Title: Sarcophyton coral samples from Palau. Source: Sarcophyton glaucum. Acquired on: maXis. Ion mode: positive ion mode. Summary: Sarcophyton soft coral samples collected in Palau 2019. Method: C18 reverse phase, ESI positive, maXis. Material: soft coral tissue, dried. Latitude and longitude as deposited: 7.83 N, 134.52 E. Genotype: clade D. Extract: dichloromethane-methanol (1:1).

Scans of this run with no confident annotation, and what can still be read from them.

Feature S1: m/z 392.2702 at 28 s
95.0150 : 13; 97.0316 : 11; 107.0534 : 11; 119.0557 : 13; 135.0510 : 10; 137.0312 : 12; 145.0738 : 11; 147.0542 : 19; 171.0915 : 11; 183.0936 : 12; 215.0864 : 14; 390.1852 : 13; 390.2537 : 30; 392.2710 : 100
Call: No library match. No formula scored well. Low-mass fragments fit 171.0915 C11H11N2+.

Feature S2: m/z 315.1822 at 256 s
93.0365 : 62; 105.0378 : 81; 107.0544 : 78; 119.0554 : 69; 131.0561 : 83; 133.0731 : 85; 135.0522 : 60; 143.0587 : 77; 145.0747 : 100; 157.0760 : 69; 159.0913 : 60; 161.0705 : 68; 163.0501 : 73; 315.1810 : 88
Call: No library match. No formula scored well. Low-mass fragments fit 157.0760 C10H9N2+.

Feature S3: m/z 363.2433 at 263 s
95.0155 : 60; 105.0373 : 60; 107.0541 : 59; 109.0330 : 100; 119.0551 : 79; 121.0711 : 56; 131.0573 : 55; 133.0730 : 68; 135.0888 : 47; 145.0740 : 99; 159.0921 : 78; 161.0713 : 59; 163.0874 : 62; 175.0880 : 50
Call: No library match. No formula scored well.

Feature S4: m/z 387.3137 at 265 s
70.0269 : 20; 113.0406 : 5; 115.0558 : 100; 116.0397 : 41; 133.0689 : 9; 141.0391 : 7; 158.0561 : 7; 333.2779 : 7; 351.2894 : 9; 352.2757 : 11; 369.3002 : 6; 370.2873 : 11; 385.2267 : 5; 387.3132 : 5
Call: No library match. No formula scored well. Neutral losses: NH3 to 370.2873, H2O + NH3 to 352.2757.

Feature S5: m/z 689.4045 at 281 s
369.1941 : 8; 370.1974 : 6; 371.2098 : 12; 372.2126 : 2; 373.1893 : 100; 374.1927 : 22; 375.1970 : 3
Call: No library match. Candidate ion formulas, none certain: C34H61N2O10S+, score 0.12.

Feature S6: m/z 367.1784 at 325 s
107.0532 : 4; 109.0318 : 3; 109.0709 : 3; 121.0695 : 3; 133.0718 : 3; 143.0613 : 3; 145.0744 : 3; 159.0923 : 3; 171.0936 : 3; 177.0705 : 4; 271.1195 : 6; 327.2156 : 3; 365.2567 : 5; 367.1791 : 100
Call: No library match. No formula scored well.

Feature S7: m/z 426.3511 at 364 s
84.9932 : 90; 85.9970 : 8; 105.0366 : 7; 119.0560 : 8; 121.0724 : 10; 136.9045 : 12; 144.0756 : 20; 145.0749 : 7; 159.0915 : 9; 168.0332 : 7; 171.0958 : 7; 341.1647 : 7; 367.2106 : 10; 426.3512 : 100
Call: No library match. No formula scored well.

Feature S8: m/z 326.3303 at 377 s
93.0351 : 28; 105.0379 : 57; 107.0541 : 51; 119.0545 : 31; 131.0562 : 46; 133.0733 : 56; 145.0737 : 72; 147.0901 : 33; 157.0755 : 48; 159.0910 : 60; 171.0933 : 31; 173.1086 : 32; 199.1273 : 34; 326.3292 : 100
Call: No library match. No formula scored well.

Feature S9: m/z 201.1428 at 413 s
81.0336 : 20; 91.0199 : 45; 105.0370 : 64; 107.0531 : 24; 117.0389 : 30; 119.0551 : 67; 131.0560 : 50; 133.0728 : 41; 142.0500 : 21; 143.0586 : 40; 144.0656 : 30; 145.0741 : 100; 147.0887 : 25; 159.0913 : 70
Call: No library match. No formula scored well.

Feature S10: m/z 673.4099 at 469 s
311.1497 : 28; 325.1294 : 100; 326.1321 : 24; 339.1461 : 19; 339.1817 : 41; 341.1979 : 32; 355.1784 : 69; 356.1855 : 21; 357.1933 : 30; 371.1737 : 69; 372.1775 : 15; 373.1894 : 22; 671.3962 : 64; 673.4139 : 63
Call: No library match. Candidate ion formulas, none certain: C34H61N2O9S+, score 0.50. If right, neutral C34H60N2O9S, [M+H]+. If C34H61N2O9S+: assigned ions: 373.1894 C15H33O8S+, 371.1737 C15H31O8S+, 357.1933 C15H33O7S+, 356.1855 C21H26NO4+, 355.1784 C15H31O7S+, 325.1294 C16H21O7+, 311.1497 C16H23O6+.

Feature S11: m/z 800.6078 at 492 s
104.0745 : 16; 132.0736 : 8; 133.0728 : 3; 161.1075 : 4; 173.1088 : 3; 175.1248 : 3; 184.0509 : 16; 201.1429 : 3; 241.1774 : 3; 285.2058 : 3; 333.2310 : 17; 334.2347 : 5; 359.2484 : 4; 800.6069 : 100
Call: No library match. No formula scored well. Low-mass fragments fit 161.1075 C10H13N2+.

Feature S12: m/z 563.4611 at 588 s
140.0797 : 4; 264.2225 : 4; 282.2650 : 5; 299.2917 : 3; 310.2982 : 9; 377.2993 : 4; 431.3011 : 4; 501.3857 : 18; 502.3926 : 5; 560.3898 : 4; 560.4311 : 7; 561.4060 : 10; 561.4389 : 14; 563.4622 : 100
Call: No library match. No formula scored well.

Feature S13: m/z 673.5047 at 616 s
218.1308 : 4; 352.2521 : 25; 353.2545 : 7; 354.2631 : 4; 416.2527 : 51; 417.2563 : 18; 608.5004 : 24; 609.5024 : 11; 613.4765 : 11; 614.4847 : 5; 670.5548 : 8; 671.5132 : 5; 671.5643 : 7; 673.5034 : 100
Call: Best ion formula, uncertain: C41H69O7+. This spectrum alone may not be enough to confirm it.

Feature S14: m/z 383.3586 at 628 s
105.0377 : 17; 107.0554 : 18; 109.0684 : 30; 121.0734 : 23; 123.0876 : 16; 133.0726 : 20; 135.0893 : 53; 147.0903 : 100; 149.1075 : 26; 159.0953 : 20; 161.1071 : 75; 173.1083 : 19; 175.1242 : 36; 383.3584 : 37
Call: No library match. No formula scored well. Low-mass fragments fit 161.1071 C10H13N2+, 149.1075 C9H13N2+.

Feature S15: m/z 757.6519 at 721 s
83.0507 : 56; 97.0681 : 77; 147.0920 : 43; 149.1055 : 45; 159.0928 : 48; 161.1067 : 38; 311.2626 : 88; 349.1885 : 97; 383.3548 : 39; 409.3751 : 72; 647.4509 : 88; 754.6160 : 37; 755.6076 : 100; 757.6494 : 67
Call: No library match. No formula scored well. Low-mass fragments fit 161.1067 C10H13N2+.
